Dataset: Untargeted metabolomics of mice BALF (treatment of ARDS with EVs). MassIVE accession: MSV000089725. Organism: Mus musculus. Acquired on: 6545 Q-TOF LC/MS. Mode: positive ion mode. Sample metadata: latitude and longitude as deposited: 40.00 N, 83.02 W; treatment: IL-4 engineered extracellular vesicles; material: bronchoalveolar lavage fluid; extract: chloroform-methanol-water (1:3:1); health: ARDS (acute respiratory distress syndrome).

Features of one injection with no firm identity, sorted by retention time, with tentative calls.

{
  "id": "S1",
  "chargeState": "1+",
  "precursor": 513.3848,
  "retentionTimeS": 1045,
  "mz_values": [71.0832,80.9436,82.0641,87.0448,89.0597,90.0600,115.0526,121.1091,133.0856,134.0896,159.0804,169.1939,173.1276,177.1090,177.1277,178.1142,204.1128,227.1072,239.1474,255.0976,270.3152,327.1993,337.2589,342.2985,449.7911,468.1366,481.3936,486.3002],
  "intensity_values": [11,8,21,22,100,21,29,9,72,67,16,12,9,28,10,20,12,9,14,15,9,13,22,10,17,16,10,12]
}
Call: Unassigned.

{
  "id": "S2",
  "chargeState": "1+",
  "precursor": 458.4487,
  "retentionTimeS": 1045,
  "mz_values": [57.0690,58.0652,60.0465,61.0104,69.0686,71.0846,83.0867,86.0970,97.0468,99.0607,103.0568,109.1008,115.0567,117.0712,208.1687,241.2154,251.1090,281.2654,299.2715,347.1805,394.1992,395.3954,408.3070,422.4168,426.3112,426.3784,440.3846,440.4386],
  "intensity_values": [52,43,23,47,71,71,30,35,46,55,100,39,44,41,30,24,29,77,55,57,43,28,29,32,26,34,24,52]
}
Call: Precursor loses H2O to 440.4386.

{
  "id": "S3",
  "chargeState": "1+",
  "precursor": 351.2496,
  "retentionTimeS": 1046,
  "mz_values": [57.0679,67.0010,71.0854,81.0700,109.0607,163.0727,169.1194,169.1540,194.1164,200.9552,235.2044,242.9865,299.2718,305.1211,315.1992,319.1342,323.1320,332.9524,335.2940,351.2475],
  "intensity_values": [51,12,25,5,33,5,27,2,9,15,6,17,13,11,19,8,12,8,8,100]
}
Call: Not annotated.

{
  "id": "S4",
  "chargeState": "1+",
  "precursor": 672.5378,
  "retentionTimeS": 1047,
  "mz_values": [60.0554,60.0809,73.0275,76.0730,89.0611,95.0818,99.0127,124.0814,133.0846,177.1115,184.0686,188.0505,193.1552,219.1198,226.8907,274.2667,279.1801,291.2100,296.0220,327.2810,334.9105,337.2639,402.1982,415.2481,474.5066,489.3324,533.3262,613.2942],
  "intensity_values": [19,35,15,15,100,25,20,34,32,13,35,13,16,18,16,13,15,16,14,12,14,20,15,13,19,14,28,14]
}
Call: Best ion formula, uncertain: C38H74NO8+.

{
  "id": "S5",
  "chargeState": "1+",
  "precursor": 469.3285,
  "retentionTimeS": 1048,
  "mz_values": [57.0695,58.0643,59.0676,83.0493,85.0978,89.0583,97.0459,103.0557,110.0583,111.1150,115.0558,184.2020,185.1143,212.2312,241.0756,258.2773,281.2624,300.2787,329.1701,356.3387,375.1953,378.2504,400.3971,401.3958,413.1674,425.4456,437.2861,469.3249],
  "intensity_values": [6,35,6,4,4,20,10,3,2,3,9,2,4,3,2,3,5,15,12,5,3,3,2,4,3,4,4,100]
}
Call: Not annotated.

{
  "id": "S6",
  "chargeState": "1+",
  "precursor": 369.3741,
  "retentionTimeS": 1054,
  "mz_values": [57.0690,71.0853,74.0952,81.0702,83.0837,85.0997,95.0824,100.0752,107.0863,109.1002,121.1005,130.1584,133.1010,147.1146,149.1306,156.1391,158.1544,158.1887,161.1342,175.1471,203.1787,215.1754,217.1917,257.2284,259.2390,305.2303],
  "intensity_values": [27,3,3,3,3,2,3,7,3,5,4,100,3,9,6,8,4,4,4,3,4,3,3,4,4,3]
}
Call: Not annotated.

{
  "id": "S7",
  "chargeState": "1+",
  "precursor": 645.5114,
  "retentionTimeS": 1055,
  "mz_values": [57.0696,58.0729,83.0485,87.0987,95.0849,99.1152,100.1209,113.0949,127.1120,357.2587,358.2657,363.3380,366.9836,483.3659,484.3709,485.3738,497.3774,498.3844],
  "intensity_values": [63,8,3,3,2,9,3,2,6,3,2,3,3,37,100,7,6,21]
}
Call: Ion C36H70NO8+, likely [M+NH4]+ of C36H66O8; structure open. What was isolated is the M+1 isotope of that ion.

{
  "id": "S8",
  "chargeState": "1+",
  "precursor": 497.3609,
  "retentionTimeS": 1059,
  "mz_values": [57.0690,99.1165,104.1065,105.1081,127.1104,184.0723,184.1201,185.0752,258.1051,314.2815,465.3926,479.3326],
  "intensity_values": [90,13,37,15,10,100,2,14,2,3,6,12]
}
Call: Unknown.

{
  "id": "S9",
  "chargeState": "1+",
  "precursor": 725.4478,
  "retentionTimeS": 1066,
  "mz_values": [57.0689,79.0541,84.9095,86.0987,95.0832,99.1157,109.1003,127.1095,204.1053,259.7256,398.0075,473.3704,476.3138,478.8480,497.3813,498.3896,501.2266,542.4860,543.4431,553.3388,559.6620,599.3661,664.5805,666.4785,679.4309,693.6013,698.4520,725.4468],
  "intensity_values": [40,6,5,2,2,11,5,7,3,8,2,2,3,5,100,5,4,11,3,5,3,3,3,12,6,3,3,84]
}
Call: Unknown.

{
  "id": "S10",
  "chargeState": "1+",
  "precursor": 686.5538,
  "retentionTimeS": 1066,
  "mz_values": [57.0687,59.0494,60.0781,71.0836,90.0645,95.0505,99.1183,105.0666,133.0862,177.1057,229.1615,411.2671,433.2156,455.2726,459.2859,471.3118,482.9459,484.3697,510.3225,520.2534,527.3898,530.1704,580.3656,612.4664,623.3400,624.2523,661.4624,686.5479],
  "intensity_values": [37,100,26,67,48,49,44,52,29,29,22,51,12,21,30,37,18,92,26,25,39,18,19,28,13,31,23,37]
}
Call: Best ion formula, uncertain: C39H76NO8+.

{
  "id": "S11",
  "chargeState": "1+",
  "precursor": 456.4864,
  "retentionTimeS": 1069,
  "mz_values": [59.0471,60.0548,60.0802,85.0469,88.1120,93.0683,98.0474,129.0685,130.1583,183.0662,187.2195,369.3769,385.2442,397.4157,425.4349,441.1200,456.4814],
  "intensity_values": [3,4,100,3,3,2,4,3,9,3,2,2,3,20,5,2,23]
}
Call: Candidate ion formulas, none certain: C28H62N3O+ (score 0.17, explains 66%).

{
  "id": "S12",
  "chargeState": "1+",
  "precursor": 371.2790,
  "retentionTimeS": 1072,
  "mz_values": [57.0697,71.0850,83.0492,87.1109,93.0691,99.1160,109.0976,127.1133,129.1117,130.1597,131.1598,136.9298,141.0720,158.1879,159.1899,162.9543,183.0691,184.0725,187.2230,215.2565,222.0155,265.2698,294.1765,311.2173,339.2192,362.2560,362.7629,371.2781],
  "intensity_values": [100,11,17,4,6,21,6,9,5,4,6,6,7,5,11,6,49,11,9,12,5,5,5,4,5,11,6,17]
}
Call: Unassigned.

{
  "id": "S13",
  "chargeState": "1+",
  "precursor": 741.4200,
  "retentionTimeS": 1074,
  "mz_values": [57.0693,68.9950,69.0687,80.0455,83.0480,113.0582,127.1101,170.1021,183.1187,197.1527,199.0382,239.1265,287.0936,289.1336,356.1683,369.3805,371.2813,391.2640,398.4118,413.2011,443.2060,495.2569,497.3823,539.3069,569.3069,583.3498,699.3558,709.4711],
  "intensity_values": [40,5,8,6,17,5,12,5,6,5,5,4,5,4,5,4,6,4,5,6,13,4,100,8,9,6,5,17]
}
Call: No annotation.

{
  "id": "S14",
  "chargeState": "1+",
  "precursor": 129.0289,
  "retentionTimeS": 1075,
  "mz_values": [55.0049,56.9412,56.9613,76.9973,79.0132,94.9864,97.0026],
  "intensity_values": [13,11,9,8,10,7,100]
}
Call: Best ion formula, uncertain: C4H5N2O3+.
Peak formulas, by exact mass: 97.0026 C3HN2O2+

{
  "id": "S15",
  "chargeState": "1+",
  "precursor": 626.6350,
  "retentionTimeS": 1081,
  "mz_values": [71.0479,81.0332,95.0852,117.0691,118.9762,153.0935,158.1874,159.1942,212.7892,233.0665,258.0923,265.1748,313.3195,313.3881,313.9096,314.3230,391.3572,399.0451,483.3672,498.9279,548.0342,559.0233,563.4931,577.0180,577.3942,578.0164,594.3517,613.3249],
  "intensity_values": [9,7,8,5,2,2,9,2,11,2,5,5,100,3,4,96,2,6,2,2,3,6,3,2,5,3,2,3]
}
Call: No confident match or formula.
